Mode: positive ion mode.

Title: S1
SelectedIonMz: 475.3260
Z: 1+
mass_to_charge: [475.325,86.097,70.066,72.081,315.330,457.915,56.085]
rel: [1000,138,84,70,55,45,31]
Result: Tentatively O=C1CCCCC(=O)NCCCCCCNC(=O)CCCCC(=O)NCCCCCCN1 (C24H44N4O4, [M+Na]+). Class: Lactams. Another ion of the same compound would help confirm this. tR 3.1 min.
Peak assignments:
- m/z 70.066 C4H8N+
- m/z 72.081 C4H10N+
- m/z 86.097 C5H12N+
- m/z 475.325 C24H44N4NaO4+ (precursor)

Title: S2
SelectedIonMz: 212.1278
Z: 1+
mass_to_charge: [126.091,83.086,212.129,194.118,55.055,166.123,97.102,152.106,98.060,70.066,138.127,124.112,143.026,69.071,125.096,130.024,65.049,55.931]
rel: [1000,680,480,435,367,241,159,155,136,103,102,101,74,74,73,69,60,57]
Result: Ion C11H18NO3+, likely [M+H]+ of C11H17NO3; structure open. tR 3.3 min.
Peak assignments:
- m/z 55.055 C4H7+
- m/z 69.071 C5H9+
- m/z 70.066 C4H8N+
- m/z 83.086 C6H11+
- m/z 97.102 C7H13+
- m/z 98.060 C5H8NO+
- m/z 124.112 C8H14N+ (loss of C3H4O3)
- m/z 125.096 C8H13O+ (loss of C3H5NO2)
- m/z 126.091 C7H12NO+ (loss of C4H6O2)
- m/z 138.127 C9H16N+ (loss of C2H2O3)
- m/z 166.123 C10H16NO+ (loss of CH2O2)
- m/z 194.118 C11H16NO2+ (loss of H2O)
- m/z 212.129 C11H18NO3+ (precursor)

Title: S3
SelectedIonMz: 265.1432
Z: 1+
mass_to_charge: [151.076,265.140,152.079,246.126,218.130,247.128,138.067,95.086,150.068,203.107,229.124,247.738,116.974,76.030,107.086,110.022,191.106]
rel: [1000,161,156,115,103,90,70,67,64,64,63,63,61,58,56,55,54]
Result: Tentatively Gamma-CEHC, Cc1c(O)cc2c(c1C)OC(C)(CCC(=O)O)CC2 (C15H20O4, [M+H]+). tR 4.2 min.
Possible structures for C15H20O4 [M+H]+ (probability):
- Gamma-CEHC, Cc1c(O)cc2c(c1C)OC(C)(CCC(=O)O)CC2 54%
- Cc1cc2c(c(C)c1O)CC(CC(=O)O)C(C)(C)O2 5%
- Cc1cc2c(c(C)c1O)CCC(C)(CCC(=O)O)O2 4%
- Cc1cc(O)c(C)c2c1OC(C)(CCC(=O)O)CC2 3%
- something else 34%
Peak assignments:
- m/z 95.086 C7H11+
- m/z 107.086 C8H11+
- m/z 151.076 C9H11O2+
- m/z 191.106 C12H15O2+ (loss of C3H6O2)
- m/z 203.107 C13H15O2+ (loss of C2H6O2)
- m/z 218.130 C14H18O2+•
- m/z 246.126 C15H18O3+•

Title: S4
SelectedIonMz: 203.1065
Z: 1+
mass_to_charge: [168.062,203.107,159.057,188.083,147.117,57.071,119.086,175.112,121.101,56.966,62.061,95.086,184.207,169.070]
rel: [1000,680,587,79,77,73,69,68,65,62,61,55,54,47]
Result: Tentative composition C13H15O2+. This spectrum alone may not be enough to confirm it. tR 4.3 min.

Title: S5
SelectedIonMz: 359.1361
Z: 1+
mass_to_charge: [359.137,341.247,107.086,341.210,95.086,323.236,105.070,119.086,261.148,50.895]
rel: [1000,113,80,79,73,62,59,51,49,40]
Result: The ion is C20H20N2NaO3+. Another ion of the same compound would help confirm this. tR 4.5 min.

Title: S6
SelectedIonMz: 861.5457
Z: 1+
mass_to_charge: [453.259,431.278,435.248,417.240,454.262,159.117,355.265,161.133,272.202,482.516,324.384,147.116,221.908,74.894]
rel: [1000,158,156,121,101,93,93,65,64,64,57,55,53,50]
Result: Small ions: 161.133 C12H17+, 159.117 C12H15+. No confident formula. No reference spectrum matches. tR 4.7 min.

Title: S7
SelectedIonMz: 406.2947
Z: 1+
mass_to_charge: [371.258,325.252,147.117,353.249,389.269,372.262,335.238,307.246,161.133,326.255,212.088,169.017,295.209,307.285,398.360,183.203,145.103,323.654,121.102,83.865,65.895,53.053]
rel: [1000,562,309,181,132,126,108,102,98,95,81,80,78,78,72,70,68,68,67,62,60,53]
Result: Tentatively 3,12-Diketocholanic acid, CC(CCC(=O)O)C1CCC2C3CCC4CC(=O)CCC4(C)C3CC(=O)C12C (C24H36O4, [M+NH4]+). tR 5.5 min.
Possible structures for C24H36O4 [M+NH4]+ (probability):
- 3,12-Diketocholanic acid, CC(CCC(=O)O)C1CCC2C3CCC4CC(=O)CCC4(C)C3CC(=O)C12C 69%
- 3,7-Diketocholanic acid, CC(CCC(=O)O)C1CCC2C3C(=O)CC4CC(=O)CCC4(C)C3CCC12C 5%
- something else 26%
Peak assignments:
- m/z 121.102 C9H13+
- m/z 147.117 C11H15+
- m/z 161.133 C12H17+
- m/z 325.252 C23H33O+ (loss of CH7NO3)
- m/z 335.238 C24H31O+ (loss of H9NO3)
- m/z 353.249 C24H33O2+ (loss of 2 H2O + NH3)
- m/z 371.258 C24H35O3+ (loss of H2O + NH3)
- m/z 389.269 C24H37O4+ (loss of NH3)

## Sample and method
Source: Rattus norvegicus
Instrument: Q Exactive
Preparation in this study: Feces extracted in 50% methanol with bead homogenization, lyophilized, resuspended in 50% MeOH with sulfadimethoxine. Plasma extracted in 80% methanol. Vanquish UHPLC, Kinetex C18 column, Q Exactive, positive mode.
Run details: material: feces; strain: Sprague Dawley; time: time point 4; latitude and longitude as deposited: 42.06 N, 87.67 W; treatment: control diet; sleep: sleep deprivation; extract: methanol-water methanol-water (1:1); method: C18 reverse phase, positive mode, Q Exactive
Study: ONR Primary - Stool and Plasma
Accession: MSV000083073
